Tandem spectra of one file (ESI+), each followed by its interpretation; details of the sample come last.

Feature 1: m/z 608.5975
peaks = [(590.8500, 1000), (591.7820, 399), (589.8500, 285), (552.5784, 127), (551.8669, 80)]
Composition C39H78NO3+; not identified further. This scan alone may not settle the call. Retention time: 63.4 min.

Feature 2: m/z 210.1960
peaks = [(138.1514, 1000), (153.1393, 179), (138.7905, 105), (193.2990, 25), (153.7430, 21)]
Composition C12H24N3+; not identified further. This scan alone may not settle the call. Some main peaks are unassigned, so the spectrum may be mixed. Retention time: 63.5 min.

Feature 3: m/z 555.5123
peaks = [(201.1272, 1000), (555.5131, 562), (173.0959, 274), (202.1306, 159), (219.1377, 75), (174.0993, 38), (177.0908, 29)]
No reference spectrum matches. Formula candidates: C38H67O2+, score 0.75. If C38H67O2+: assigned ions: 219.1377 C14H19O2+, 201.1272 C14H17O+, 173.0959 C12H13O+. Retention time: 63.5 min.

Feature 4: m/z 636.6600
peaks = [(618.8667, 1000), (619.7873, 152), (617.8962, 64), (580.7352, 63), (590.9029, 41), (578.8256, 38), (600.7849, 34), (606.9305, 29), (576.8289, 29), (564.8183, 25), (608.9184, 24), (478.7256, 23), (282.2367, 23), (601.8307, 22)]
Tentative composition C42H86NO2+. This scan alone may not settle the call. Retention time: 63.5 min.

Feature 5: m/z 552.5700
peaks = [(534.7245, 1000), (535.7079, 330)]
Composition C36H74NO2+; not identified further. This scan alone may not settle the call. Retention time: 63.6 min.

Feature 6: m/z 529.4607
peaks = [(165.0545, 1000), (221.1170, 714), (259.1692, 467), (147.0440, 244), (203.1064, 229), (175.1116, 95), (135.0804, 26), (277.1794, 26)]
[M+H]+ of C35H60O3; a weak lead is CCCCCCCCCCCCCCCCCCOC(=O)C=Cc1cc(C(C)(C)C)c(O)c(C(C)(C)C)c1 or something close to it. Likely class: Fatty Acyls. Confidence 0.70. Retention time: 63.6 min.
Chance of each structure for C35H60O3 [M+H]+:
  CCCCCCCCCCCCCCCCCCOC(=O)C=Cc1cc(C(C)(C)C)c(O)c(C(C)(C)C)c1 (0.70)
  none of these (0.30)
Peak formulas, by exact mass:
  147.0440 C9H7O2+
  165.0545 C9H9O3+
  175.1116 C12H15O+
  203.1064 C13H15O2+
  221.1170 C13H17O3+
  259.1692 C17H23O2+

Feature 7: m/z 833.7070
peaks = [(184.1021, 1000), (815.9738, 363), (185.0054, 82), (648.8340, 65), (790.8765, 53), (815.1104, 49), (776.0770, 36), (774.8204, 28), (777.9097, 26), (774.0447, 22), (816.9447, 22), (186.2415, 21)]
Tentative composition C47H98N2O7P+. This scan alone may not settle the call. Confidence 0.79. Retention time: 63.6 min.

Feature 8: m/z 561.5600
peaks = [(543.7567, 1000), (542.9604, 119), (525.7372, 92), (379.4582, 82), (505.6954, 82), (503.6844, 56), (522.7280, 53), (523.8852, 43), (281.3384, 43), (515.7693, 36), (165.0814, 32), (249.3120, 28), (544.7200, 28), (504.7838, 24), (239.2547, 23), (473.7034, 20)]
Tentative composition C38H73O2+. This scan alone may not settle the call. Retention time: 63.7 min.

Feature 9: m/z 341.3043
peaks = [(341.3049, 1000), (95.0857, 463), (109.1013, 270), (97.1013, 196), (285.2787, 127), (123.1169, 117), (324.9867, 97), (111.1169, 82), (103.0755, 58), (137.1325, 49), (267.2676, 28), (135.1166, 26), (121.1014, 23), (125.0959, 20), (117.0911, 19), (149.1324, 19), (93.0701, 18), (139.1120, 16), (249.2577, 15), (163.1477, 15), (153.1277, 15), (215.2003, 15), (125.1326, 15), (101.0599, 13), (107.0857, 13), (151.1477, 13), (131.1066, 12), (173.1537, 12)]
Probably MG 18:0, C21H42O4, as [M+H-H2O]+. Confidence 0.82. Retention time: 63.8 min.
Peak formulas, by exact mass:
  95.0857 C7H11+
  97.1013 C7H13+
  103.0755 C5H11O2+
  109.1013 C8H13+
  111.1169 C8H15+
  117.0911 C6H13O2+
  121.1014 C9H13+
  123.1169 C9H15+
  125.0959 C8H13O+
  135.1166 C10H15+
  137.1325 C10H17+
  267.2676 C18H35O+ loss of C3H6O2
  285.2787 C18H37O2+ loss of C3H4O
  341.3049 C21H41O3+ precursor

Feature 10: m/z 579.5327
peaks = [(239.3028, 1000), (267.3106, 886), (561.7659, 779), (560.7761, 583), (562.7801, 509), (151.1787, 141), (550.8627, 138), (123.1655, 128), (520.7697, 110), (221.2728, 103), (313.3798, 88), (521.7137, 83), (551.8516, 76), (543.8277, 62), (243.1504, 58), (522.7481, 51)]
Composition C37H71O4+; not identified further. This scan alone may not settle the call. Retention time: 63.8 min.

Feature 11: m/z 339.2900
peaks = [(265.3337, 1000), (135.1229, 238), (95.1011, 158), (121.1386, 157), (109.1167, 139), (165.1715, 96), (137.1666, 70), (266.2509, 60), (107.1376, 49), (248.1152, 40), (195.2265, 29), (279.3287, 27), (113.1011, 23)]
Composition C21H39O3+; not identified further. This scan alone may not settle the call. Some main peaks are unassigned, so the spectrum may be mixed. Retention time: 63.8 min.

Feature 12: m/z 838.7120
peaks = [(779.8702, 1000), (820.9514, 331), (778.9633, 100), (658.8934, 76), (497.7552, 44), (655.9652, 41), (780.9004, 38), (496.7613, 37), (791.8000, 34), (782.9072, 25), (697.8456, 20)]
Tentative composition C50H96NO8+. This ion alone may not settle the call. Some main peaks are unassigned, so the spectrum may be mixed. Retention time: 63.8 min.

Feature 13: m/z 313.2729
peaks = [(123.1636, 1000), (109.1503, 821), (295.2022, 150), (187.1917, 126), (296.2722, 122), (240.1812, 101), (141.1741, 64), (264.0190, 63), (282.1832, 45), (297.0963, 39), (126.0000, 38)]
Composition C19H37O3+; not identified further. This scan alone may not settle the call. Some main peaks are unassigned, so the spectrum may be mixed. Retention time: 63.9 min.

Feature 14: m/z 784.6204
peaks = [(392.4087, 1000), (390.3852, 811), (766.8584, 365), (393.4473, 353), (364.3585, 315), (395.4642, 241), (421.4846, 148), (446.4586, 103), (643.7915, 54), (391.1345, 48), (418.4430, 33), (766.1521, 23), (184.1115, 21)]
Tentative composition C45H87NO7P+. Retention time: 63.9 min.

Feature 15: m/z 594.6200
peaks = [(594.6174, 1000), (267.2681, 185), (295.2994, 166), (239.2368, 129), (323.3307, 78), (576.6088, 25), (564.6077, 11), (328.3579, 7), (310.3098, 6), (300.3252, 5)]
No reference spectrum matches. Formula candidates: C39H80NO2+, score 0.86. Top candidate: [M+H]+ of C39H79NO2. If C39H80NO2+: fragments: 576.6088 C39H78NO+, 564.6077 C38H78NO+, 323.3307 C22H43O+, 295.2994 C20H39O+, 267.2681 C18H35O+, 239.2368 C16H31O+. Neutral losses: H2O to 576.6088. Retention time: 64.0 min.

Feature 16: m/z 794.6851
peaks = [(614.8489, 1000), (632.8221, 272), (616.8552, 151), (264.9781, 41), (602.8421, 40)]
Composition C48H92NO7+; not identified further. This scan alone may not settle the call. Some main peaks are unassigned, so the spectrum may be mixed. Retention time: 64.0 min.

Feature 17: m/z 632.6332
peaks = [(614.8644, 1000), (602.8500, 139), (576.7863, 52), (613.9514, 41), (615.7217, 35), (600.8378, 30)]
Composition C42H82NO2+; not identified further. This scan alone may not settle the call. Some main peaks are unassigned, so the spectrum may be mixed. Retention time: 64.0 min.

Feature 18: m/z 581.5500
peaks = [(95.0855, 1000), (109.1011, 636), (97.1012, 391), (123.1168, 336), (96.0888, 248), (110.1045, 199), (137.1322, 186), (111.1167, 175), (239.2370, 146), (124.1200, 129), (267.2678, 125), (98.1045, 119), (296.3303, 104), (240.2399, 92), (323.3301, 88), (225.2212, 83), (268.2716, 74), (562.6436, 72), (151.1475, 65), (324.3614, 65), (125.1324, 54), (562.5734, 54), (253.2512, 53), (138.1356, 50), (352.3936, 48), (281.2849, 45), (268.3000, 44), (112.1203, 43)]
Tentative composition C37H73O4+. This scan alone may not settle the call. Confidence 0.75. Retention time: 64.0 min.
Peak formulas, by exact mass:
  95.0855 C7H11+
  97.1012 C7H13+
  109.1011 C8H13+
  111.1167 C8H15+
  123.1168 C9H15+
  125.1324 C9H17+
  137.1322 C10H17+
  151.1475 C11H19+
  225.2212 C15H29O+
  239.2370 C16H31O+
  253.2512 C17H33O+
  267.2678 C18H35O+
  281.2849 C19H37O+
  323.3301 C22H43O+

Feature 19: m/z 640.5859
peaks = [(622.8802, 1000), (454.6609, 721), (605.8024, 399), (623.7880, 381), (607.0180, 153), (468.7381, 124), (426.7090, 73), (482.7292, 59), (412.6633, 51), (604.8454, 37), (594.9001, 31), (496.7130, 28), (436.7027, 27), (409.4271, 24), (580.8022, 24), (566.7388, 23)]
Tentative composition C39H78NO5+. Some main peaks are unassigned, so the spectrum may be mixed. Retention time: 64.1 min.

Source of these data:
Species: Homo sapiens
Instrument: LTQ Orbitrap Velos
Method: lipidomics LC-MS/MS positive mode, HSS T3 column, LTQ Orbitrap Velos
Treatment: mock infection
Material: primary human airway epithelial cells
Time: 12 h
Study: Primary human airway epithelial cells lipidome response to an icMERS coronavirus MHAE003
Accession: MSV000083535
